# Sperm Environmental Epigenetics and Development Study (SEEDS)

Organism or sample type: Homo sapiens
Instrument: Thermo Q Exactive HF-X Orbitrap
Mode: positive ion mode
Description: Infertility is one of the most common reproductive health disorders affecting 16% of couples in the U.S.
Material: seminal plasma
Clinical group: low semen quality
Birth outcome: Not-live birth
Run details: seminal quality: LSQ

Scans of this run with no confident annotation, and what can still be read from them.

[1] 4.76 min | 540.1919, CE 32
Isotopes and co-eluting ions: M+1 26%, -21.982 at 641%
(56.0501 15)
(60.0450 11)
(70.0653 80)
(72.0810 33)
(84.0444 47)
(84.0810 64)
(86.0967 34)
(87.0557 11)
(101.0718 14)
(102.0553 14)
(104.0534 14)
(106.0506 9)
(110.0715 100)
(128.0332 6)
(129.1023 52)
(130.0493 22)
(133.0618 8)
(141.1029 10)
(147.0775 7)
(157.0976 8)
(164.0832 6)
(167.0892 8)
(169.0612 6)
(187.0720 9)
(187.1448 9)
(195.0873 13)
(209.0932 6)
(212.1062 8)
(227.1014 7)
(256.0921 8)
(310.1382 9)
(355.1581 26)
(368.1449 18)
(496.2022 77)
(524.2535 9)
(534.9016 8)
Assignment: Losses from the precursor: CO2 to 496.2022. Fragments with one fitting formula: 169.0612 C7H9N2O3+, 157.0976 C7H13N2O2+, 141.1029 C7H13N2O+, 129.1023 C6H13N2O+, 110.0715 C5H8N3+, 106.0506 C3H8NO3+, 102.0553 C4H8NO2+, 87.0557 C3H7N2O+, 86.0967 C5H12N+, 84.0810 C5H10N+, 84.0444 C4H6NO+, 72.0810 C4H10N+, 70.0653 C4H8N+, 60.0450 C2H6NO+, 56.0501 C3H6N+.

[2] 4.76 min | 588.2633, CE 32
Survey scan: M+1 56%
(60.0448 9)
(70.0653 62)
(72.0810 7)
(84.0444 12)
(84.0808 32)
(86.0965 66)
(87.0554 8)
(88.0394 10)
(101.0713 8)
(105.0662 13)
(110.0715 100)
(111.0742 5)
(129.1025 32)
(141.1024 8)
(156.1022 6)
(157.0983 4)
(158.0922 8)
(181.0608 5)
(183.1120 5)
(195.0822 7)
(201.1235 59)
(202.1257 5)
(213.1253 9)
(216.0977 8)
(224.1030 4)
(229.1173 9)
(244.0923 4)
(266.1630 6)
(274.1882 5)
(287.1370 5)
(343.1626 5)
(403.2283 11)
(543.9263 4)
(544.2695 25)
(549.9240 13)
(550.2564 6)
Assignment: Fragments with one fitting formula: 158.0922 C6H12N3O2+, 156.1022 C8H14NO2+, 141.1024 C7H13N2O+, 129.1025 C6H13N2O+, 110.0715 C5H8N3+, 105.0662 C3H9N2O2+, 101.0713 C4H9N2O+, 88.0394 C3H6NO2+, 87.0554 C3H7N2O+, 86.0965 C5H12N+, 84.0808 C5H10N+, 84.0444 C4H6NO+, 72.0810 C4H10N+, 70.0653 C4H8N+, 60.0448 C2H6NO+.

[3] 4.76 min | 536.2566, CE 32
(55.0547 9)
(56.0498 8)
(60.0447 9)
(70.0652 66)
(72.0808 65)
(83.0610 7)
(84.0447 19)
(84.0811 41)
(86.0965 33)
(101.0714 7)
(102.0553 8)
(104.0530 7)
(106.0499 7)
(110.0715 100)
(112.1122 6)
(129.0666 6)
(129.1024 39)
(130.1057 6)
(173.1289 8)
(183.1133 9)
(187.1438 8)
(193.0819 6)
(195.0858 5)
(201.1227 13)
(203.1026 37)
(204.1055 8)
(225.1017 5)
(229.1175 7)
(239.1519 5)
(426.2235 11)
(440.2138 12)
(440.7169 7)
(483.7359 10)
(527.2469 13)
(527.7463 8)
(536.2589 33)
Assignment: Fragments with one fitting formula: 173.1289 C8H17N2O2+, 129.1024 C6H13N2O+, 112.1122 C7H14N+, 110.0715 C5H8N3+, 106.0499 C3H8NO3+, 102.0553 C4H8NO2+, 101.0714 C4H9N2O+, 86.0965 C5H12N+, 84.0811 C5H10N+, 84.0447 C4H6NO+, 83.0610 C4H7N2+, 72.0808 C4H10N+, 70.0652 C4H8N+, 60.0447 C2H6NO+, 56.0498 C3H6N+, 55.0547 C4H7+. Candidate ion formulas, none certain: C21H38N5O11+, score 0.41. The spectrum may be mixed.

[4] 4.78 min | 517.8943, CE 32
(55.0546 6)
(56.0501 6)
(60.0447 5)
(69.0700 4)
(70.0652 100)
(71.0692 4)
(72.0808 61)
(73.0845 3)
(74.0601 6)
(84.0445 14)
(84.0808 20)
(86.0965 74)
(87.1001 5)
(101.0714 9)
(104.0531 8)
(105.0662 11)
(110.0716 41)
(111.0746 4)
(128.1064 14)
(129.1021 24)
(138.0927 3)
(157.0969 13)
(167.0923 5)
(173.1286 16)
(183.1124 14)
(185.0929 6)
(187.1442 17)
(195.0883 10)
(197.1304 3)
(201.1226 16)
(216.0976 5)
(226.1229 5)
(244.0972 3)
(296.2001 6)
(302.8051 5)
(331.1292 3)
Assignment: Fragments with one fitting formula: 173.1286 C8H17N2O2+, 157.0969 C7H13N2O2+, 129.1021 C6H13N2O+, 110.0716 C5H8N3+, 105.0662 C3H9N2O2+, 101.0714 C4H9N2O+, 86.0965 C5H12N+, 84.0808 C5H10N+, 84.0445 C4H6NO+, 74.0601 C3H8NO+, 72.0808 C4H10N+, 70.0652 C4H8N+, 56.0501 C3H6N+, 55.0546 C4H7+. The spectrum may be mixed.

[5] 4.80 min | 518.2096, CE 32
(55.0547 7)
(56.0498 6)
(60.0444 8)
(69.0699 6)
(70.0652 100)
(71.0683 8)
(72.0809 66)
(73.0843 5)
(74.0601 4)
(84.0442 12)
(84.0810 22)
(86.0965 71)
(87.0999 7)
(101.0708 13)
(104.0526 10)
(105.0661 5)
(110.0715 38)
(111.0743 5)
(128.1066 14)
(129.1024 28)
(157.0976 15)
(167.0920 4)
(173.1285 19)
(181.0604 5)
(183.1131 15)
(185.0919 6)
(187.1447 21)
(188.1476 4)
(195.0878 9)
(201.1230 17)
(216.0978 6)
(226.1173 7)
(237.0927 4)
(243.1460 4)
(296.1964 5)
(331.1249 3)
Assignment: Fragments with one fitting formula: 173.1285 C8H17N2O2+, 157.0976 C7H13N2O2+, 129.1024 C6H13N2O+, 110.0715 C5H8N3+, 105.0661 C3H9N2O2+, 101.0708 C4H9N2O+, 86.0965 C5H12N+, 84.0810 C5H10N+, 84.0442 C4H6NO+, 72.0809 C4H10N+, 70.0652 C4H8N+, 69.0699 C5H9+, 60.0444 C2H6NO+, 56.0498 C3H6N+, 55.0547 C4H7+. Candidate ion formulas, none certain: C20H32N5O11+, score 0.37. The spectrum may be mixed.

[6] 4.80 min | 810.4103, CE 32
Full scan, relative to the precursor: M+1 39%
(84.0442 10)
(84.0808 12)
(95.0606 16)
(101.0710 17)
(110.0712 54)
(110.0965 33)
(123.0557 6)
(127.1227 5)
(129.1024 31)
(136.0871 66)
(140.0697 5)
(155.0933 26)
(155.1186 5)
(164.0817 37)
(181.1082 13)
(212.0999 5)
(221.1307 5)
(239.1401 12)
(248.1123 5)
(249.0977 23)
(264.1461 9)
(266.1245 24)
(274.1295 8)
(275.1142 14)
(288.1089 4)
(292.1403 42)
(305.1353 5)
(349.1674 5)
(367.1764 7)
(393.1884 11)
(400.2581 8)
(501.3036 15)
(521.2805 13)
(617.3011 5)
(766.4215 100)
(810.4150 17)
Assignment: Losses from the precursor: CO2 to 766.4215. Fragments with one fitting formula: 155.1186 C8H15N2O+, 136.0871 C7H10N3+, 129.1024 C6H13N2O+, 123.0557 C6H7N2O+, 110.0965 C7H12N+, 110.0712 C5H8N3+, 101.0710 C4H9N2O+, 95.0606 C5H7N2+, 84.0808 C5H10N+, 84.0442 C4H6NO+.

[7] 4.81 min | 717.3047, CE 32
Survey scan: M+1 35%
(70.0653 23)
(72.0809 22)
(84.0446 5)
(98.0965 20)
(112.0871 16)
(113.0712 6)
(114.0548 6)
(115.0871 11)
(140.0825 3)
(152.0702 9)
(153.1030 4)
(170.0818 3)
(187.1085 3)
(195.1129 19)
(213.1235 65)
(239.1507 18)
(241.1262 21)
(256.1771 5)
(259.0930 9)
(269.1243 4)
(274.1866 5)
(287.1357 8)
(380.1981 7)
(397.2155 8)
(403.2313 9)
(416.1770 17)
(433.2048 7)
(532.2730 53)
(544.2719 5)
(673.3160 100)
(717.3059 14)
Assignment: Losses from the precursor: CO2 to 673.3160. Fragments with one fitting formula: 115.0871 C5H11N2O+, 114.0548 C5H8NO2+, 113.0712 C5H9N2O+, 112.0871 C5H10N3+, 98.0965 C6H12N+, 72.0809 C4H10N+, 70.0653 C4H8N+. Candidate ion formulas, none certain: C28H45N8O14+, score 0.14.

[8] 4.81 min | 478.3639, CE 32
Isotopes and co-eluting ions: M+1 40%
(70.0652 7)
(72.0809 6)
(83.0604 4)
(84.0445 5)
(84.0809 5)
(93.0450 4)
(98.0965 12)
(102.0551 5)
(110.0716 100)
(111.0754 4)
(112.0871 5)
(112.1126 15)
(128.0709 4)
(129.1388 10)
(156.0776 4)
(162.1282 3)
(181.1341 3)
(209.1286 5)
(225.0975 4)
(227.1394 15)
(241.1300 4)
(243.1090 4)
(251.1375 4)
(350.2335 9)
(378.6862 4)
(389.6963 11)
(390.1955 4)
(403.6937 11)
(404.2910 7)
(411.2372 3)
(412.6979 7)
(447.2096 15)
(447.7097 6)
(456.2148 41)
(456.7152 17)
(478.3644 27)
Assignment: Fragments with one fitting formula: 129.1388 C7H17N2+, 112.1126 C7H14N+, 112.0871 C5H10N3+, 110.0716 C5H8N3+, 98.0965 C6H12N+, 84.0445 C4H6NO+, 72.0809 C4H10N+, 70.0652 C4H8N+.

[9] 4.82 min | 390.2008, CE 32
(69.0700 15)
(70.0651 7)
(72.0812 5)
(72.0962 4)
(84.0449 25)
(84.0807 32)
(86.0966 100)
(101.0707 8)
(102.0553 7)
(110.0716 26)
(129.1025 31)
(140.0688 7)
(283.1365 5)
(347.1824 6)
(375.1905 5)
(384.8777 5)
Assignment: Fragments with one fitting formula: 129.1025 C6H13N2O+, 110.0716 C5H8N3+, 102.0553 C4H8NO2+, 101.0707 C4H9N2O+, 86.0966 C5H12N+, 84.0807 C5H10N+, 84.0449 C4H6NO+, 70.0651 C4H8N+, 69.0700 C5H9+. The spectrum may be mixed.

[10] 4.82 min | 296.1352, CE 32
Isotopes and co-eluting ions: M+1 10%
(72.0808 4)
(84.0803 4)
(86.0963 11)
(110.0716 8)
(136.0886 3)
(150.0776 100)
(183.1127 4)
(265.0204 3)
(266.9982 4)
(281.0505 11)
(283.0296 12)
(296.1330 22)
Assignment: Losses from the precursor: C6H10O4 to 150.0776. Candidate ion formulas, none certain: C12H18N5O4+, score 0.83. If right, neutral C12H17N5O4, [M+H]+. If C12H18N5O4+: fragments: 183.1127 C9H15N2O2+, 150.0776 C6H8N5+, 110.0716 C5H8N3+, 86.0963 C5H12N+.

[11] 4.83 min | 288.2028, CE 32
(60.0561 5)
(60.0811 8) [C3H10N+]
(67.0544 5) [C5H7+]
(70.0652 24) [C4H8N+]
(85.0286 11) [C4H5O2+]
(85.0648 100) [C5H9O+]
(112.0871 5) [C5H10N3+]
(127.0761 4) [C7H11O2+]
(144.1017 4)
(145.0864 6) [C7H13O3+]
(175.1193 19) [C6H15N4O2+]
(229.1052 16)
(229.1538 4)
(243.0811 6)
(271.1771 11) [C12H23N4O3+ loss of NH3]
Assignment: Ion C12H26N5O3+, likely [M+H]+ of C12H25N5O3; structure open. Likely class: Carboxylic acids and derivatives. Estimated probability 0.81. The spectrum may be mixed.

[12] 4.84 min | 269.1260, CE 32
(56.0497 13) [C3H6N+]
(58.0654 54) [C3H8N+]
(69.0698 8) [C5H9+]
(70.0654 14) [C4H8N+]
(72.0812 12) [C4H10N+]
(74.0601 18) [C3H8NO+]
(81.0699 71) [C6H9+]
(84.0450 36) [C4H6NO+]
(84.0810 72) [C5H10N+]
(84.9613 8)
(86.0966 12) [C5H12N+]
(94.9764 7)
(98.0963 27) [C6H12N+]
(99.0804 37) [C6H11O+]
(101.0170 7)
(108.9704 8)
(110.0715 43)
(112.1122 95) [C7H14N+]
(113.1151 11)
(120.0821 7)
(129.1390 24)
(133.8818 7)
(156.0777 10) [C9H11NNa+]
(196.1622 8)
(210.0517 13)
(211.1817 8)
(214.1692 11)
(221.1534 9)
(251.2096 19)
(252.2042 21)
(260.2160 100)
(260.7121 59)
Assignment: Composition C14H18N2NaO2+; not identified further. This scan alone may not settle the call. Estimated probability 0.94. The spectrum may be mixed.

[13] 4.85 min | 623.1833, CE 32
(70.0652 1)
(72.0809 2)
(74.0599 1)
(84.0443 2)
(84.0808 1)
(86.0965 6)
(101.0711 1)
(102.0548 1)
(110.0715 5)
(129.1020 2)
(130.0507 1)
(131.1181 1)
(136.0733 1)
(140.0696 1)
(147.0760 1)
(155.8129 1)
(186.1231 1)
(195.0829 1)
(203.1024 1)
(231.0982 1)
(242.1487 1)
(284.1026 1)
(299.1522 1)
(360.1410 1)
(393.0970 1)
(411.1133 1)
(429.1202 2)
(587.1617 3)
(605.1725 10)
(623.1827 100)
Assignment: Losses from the precursor: H2O to 605.1725. Fragments with one fitting formula: 147.0760 C5H11N2O3+, 131.1181 C6H15N2O+, 129.1020 C6H13N2O+, 110.0715 C5H8N3+, 102.0548 C4H8NO2+, 101.0711 C4H9N2O+, 86.0965 C5H12N+, 84.0808 C5H10N+, 84.0443 C4H6NO+, 72.0809 C4H10N+, 70.0652 C4H8N+. Candidate ion formulas, none certain: C26H31N4O14+, score 0.31. The spectrum may be mixed.

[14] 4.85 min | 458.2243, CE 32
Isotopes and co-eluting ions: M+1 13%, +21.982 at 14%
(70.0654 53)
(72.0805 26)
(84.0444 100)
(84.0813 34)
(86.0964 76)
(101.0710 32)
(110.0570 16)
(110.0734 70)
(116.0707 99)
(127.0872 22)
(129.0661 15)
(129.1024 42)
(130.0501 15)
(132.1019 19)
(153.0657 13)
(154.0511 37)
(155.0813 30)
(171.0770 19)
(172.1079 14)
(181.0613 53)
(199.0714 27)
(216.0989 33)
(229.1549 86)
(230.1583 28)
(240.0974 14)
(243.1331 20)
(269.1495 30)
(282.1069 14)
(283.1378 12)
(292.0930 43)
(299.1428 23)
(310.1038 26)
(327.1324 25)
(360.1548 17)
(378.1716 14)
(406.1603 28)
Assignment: Fragments with one fitting formula: 172.1079 C7H14N3O2+, 171.0770 C7H11N2O3+, 155.0813 C7H11N2O2+, 153.0657 C7H9N2O2+, 132.1019 C6H14NO2+, 130.0501 C5H8NO3+, 129.1024 C6H13N2O+, 129.0661 C5H9N2O2+, 127.0872 C6H11N2O+, 116.0707 C5H10NO2+, 101.0710 C4H9N2O+, 86.0964 C5H12N+, 84.0813 C5H10N+, 84.0444 C4H6NO+, 72.0805 C4H10N+, 70.0654 C4H8N+.

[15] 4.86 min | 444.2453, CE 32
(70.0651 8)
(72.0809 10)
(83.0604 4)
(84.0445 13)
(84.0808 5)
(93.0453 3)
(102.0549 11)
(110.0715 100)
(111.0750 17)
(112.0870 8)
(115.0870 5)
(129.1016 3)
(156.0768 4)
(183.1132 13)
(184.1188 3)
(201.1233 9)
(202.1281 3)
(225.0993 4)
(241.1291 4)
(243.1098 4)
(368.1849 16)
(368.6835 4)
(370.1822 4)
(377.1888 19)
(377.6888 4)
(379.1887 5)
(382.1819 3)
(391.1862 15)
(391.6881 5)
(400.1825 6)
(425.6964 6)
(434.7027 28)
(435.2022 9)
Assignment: Fragments with one fitting formula: 112.0870 C5H10N3+, 110.0715 C5H8N3+, 102.0549 C4H8NO2+, 84.0808 C5H10N+, 84.0445 C4H6NO+, 72.0809 C4H10N+, 70.0651 C4H8N+. The spectrum may be mixed.

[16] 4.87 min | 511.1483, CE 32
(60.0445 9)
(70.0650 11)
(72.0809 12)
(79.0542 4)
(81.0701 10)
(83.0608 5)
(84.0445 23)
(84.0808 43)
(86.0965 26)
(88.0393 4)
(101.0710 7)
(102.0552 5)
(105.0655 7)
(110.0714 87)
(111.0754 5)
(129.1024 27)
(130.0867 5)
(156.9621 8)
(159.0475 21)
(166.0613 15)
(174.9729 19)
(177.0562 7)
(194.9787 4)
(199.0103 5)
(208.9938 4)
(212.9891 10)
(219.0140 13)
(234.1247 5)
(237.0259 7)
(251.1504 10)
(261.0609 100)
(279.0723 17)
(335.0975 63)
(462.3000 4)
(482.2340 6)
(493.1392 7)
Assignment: Fragments with one fitting formula: 130.0867 C6H12NO2+, 129.1024 C6H13N2O+, 110.0714 C5H8N3+, 105.0655 C3H9N2O2+, 102.0552 C4H8NO2+, 101.0710 C4H9N2O+, 86.0965 C5H12N+, 84.0808 C5H10N+, 84.0445 C4H6NO+, 83.0608 C4H7N2+, 81.0701 C6H9+, 72.0809 C4H10N+, 70.0650 C4H8N+, 60.0445 C2H6NO+. The spectrum may be mixed.
